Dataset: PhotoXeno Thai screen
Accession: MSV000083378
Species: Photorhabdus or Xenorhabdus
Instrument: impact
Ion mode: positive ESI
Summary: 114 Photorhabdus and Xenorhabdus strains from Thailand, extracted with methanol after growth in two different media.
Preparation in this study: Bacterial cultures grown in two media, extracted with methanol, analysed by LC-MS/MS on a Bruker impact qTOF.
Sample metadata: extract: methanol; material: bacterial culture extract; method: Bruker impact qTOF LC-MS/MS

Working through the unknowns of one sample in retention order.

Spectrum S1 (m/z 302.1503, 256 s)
TOP: m/z 116.069 [C5H10NO2+]
HIGH: m/z 188.070 [C11H10NO2+]	146.059 [C9H8NO+]	159.092 [C10H11N2+]
MID: m/z 174.055 [C10H8NO2+]	110.070 [C5H8N3+]	130.065 [C9H8N+]	120.081 [C8H10N+]	157.134	132.043 [C8H6NO+]	144.044 [C9H6NO+]	118.065 [C8H8N+]	211.088	98.095 [C6H12N+]	283.107	144.081 [C10H10N+]	170.062	117.072
Call: Tentatively trp-pro, NC(Cc1c[nH]c2ccccc12)C(=O)N1CCCC1C(=O)O or a related isomer (C16H19N3O3, [M+H]+). A better scan would help confirm this. Estimated probability 0.52.
Structure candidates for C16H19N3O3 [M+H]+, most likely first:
  trp-pro, NC(Cc1c[nH]c2ccccc12)C(=O)N1CCCC1C(=O)O, p=0.52
  not listed, p=0.48

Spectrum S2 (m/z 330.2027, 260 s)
TOP: m/z 128.106 [C7H14NO+]
HIGH: m/z 147.112 [C6H15N2O2+]	330.201 [C15H28N3O5+ precursor]	213.123 [C10H17N2O3+]	217.118 [C9H17N2O4+]
MID: m/z 116.070 [C5H10NO2+]	195.113 [C10H15N2O2+]	130.085 [C6H12NO2+]	156.138 [C9H18NO+]	185.128 [C9H17N2O2+]	184.132 [C10H18NO2+]	118.085 [C5H12NO2+]
LOW: m/z 129.104	157.133 [C8H17N2O+]	167.117 [C9H15N2O+]	171.111 [C8H15N2O2+]	186.126 [C13H16N+]	175.108 [C7H15N2O3+]
Call: Best ion formula, uncertain: C15H28N3O5+. Estimated probability 0.77.

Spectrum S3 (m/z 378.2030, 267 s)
TOP: m/z 120.080 [C8H10N+]	116.070 [C5H10NO2+]	136.075 [C8H10NO+]
MID: m/z 235.106 [C12H15N2O3+]	235.145	110.070 [C5H8N3+]	121.083	178.134
LOW: m/z 129.102	117.073	130.065 [C9H8N+]	211.147 [C16H19+]	236.147	151.085 [C8H11N2O+]	102.054 [C4H8NO2+]	189.102 [C11H13N2O+]	238.156	132.101 [C6H14NO2+]
Call: Tentatively Tyr-Val-Pro, CC(C)C(NC(=O)C(N)Cc1ccc(O)cc1)C(=O)N1CCCC1C(=O)O or a related isomer (C19H27N3O5, [M+H]+). Estimated probability 0.51.
Structure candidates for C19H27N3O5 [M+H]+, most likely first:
  Tyr-Val-Pro, CC(C)C(NC(=O)C(N)Cc1ccc(O)cc1)C(=O)N1CCCC1C(=O)O, p=0.17
  Val-Tyr-Pro, CC(C)C(N)C(=O)NC(Cc1ccc(O)cc1)C(=O)N1CCCC1C(=O)O, p=0.05
  not listed, p=0.78

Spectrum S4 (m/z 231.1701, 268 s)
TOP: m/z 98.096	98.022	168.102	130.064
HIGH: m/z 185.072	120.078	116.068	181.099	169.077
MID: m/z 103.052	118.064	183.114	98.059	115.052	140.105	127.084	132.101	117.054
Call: Small ions: 116.068 C5H10NO2+, 98.096 C6H12N+. Ranked ion formulas (unconfirmed): C11H23N2O3+ 0.09. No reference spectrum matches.

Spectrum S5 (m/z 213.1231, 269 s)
TOP: m/z 98.059 [C5H8NO+]
HIGH: m/z 211.144	114.090 [C6H12NO+ loss of C4H5NO2]	138.127 [C9H16N+ loss of CHNO3]
MID: m/z 154.073	183.149
LOW: m/z 127.086 [C6H11N2O+ loss of C4H6O2]	155.154	115.094	99.062	153.065 [C7H9N2O2+ loss of C3H8O]	155.077	139.130	96.079 [C6H10N+]	194.118	110.059	121.084	166.123
Call: Likely formula C10H16N2O3 ([M+H]+, ion C10H17N2O3+). Estimated probability 0.74.

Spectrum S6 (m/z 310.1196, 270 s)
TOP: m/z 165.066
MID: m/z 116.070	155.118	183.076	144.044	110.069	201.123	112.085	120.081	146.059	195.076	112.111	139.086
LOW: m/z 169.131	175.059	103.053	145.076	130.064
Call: Small ions: 116.070 C5H10NO2+, 112.111 C7H14N+. Ranked ion formulas (unconfirmed): C14H20N3O3S+ 0.27. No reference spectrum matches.

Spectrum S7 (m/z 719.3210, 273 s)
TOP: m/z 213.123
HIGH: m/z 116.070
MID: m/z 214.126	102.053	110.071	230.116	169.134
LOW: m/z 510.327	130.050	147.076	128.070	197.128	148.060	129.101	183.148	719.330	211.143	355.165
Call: Small ions: 116.070 C5H10NO2+, 102.053 C4H8NO2+. Formula: undetermined. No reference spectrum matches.

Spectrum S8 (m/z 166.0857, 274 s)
TOP: m/z 103.053 [C8H7+ loss of CH5NO2]	120.079 [C8H10N+ phenylalanine immonium]
MID: m/z 121.082	105.044
LOW: m/z 104.056	110.059 [C6H8NO+ loss of C3H4O]	102.046	95.051	122.062	115.054	132.073	128.048	113.962	114.041	118.063	122.098	137.959
Call: Likely Phenylalanine, NC(Cc1ccccc1)C(=O)O (C9H11NO2, [M+H]+). Class: Carboxylic acids and derivatives. Estimated probability 0.88.
Structure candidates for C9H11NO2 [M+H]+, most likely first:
  Phenylalanine, NC(Cc1ccccc1)C(=O)O, p=0.88
  not listed, p=0.12

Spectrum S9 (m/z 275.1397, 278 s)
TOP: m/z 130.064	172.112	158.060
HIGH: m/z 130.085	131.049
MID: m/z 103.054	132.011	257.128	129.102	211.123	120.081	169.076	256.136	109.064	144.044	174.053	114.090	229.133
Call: Mass differences fit H2O to 257.128, CH2O2 to 229.133, CH2O2 + H2O to 211.123. Ranked ion formulas (unconfirmed): C15H19N2O3+ 0.50. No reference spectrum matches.

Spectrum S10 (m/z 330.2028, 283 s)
TOP: m/z 128.106 [C7H14NO+]
MID: m/z 116.070 [C5H10NO2+]	155.082 [C7H11N2O2+]	127.086 [C6H11N2O+]	217.119	213.123 [C10H17N2O3+]	129.103	118.085 [C5H12NO2+]	139.086 [C7H11N2O+]	114.091 [C6H12NO+]	110.070 [C5H8N3+]
LOW: m/z 185.129 [C9H17N2O2+]	120.080 [C8H10N+]	157.133 [C8H17N2O+]	171.112 [C8H15N2O2+]	139.122 [C8H15N2+]	141.102 [C7H13N2O+]	188.071
Call: Best ion formula, uncertain: C15H28N3O5+. A better scan would help confirm this. Estimated probability 0.72.

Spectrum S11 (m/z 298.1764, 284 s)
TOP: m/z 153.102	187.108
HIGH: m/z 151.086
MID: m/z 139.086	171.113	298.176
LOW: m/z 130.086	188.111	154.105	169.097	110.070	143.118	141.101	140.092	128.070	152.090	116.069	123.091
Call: Ranked ion formulas (unconfirmed): C11H28N3O4S+ 0.54; C14H24N3O4+ 0.09. Top candidate: [M+H]+ of C11H27N3O4S. If C11H28N3O4S+: fragments: 187.108 C8H15N2O3+, 171.113 C8H15N2O2+, 169.097 C8H13N2O2+, 153.102 C8H13N2O+, 151.086 C8H11N2O+, 143.118 C7H15N2O+, 141.101 C7H13N2O+, 139.086 C7H11N2O+, 130.086 C6H12NO2+, 110.070 C5H8N3+. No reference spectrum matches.

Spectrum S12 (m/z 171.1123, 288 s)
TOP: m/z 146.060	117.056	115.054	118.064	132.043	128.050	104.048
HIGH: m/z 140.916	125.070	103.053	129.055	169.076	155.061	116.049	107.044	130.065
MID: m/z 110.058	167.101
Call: Best ion formula, uncertain: C8H15N2O2+. A better scan would help confirm this. Much of the strong signal is not assigned to this ion.

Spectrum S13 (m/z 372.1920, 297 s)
TOP: m/z 132.080 [C9H10N+]	116.070 [C5H10NO2+]
HIGH: m/z 128.070 [C6H10NO2+]	201.138 [C13H17N2+]
MID: m/z 229.134 [C14H17N2O+]	275.139 [C15H19N2O3+ loss of C5H7NO]	257.129 [C15H17N2O2+]	110.070 [C5H8N3+]	120.080 [C8H10N+]	130.064 [C9H8N+]	129.100	169.134 [C9H17N2O+]	181.134 [C10H17N2O+]	202.141
LOW: m/z 95.059 [C5H7N2+]	98.094	213.124	105.068 [C8H9+]
Call: Best ion formula, uncertain: C20H26N3O4+. Estimated probability 0.65.

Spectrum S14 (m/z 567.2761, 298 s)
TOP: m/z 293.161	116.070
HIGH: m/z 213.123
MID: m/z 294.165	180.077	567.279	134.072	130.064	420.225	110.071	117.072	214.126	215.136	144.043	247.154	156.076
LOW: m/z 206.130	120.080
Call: Small ions: 116.070 C5H10NO2+. Formula: undetermined. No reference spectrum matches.

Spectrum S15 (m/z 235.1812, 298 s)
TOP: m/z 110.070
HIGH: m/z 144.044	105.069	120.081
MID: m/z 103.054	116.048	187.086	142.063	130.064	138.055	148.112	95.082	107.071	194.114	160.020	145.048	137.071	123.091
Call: Small ions: 148.112 C10H14N+. Formula: undetermined. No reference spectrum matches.

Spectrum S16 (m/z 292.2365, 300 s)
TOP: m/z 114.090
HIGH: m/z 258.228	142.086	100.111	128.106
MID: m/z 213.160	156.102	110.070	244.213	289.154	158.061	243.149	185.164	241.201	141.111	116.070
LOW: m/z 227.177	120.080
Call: Small ions: 100.111 C6H14N+. Formula: undetermined. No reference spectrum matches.

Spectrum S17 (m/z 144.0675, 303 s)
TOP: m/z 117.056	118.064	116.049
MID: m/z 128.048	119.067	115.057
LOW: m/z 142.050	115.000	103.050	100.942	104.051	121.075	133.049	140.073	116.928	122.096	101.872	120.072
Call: Mass differences fit HCN to 117.056. Formula: undetermined. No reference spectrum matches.

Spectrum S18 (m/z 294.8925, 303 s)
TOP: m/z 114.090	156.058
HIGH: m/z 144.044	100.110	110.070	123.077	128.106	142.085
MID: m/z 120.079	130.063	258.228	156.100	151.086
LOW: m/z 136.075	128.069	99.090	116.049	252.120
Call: Formula: undetermined. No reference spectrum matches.

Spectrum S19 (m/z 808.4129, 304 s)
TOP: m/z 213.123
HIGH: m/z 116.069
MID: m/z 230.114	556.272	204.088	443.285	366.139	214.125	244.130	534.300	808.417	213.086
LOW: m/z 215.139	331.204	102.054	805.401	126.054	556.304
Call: Small ions: 116.069 C5H10NO2+, 102.054 C4H8NO2+. Formula: undetermined. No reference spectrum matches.

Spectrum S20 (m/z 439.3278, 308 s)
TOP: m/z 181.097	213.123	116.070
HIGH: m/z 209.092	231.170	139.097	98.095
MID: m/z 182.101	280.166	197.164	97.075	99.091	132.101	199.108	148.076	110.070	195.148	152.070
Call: Small ions: 116.070 C5H10NO2+, 99.091 C5H11N2+, 98.095 C6H12N+. Formula: undetermined. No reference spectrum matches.

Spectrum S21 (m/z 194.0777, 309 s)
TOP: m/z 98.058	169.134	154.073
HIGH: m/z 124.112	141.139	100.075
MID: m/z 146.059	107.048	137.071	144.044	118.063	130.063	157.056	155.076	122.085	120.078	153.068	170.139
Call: Mass differences fit CH2O2 + H2O to 130.063, C2H2O3 to 120.078. Formula: undetermined. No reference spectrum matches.

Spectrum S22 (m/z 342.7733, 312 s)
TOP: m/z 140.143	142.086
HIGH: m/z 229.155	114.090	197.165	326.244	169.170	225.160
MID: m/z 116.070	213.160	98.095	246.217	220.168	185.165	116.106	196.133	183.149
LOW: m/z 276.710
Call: Small ions: 140.143 C9H18N+, 116.070 C5H10NO2+, 98.095 C6H12N+. Formula: undetermined. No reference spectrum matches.

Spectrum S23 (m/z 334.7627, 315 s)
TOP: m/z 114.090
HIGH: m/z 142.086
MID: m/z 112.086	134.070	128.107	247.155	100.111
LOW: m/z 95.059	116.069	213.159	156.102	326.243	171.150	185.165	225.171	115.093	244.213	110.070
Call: Small ions: 116.069 C5H10NO2+, 100.111 C6H14N+. Formula: undetermined. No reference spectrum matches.

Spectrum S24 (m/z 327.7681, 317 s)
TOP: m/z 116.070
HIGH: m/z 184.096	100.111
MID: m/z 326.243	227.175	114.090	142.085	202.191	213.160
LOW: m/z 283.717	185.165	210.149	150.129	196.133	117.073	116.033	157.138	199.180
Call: Small ions: 116.070 C5H10NO2+, 116.033 C4H6NO3+, 100.111 C6H14N+. Formula: undetermined. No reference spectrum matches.

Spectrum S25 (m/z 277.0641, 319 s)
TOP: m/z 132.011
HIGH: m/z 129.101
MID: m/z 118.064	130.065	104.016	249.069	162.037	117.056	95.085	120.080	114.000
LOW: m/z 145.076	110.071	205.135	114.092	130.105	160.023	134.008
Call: Mass differences fit CO to 249.069. Ranked ion formulas (unconfirmed): C13H13N2O3S+ 0.23. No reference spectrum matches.
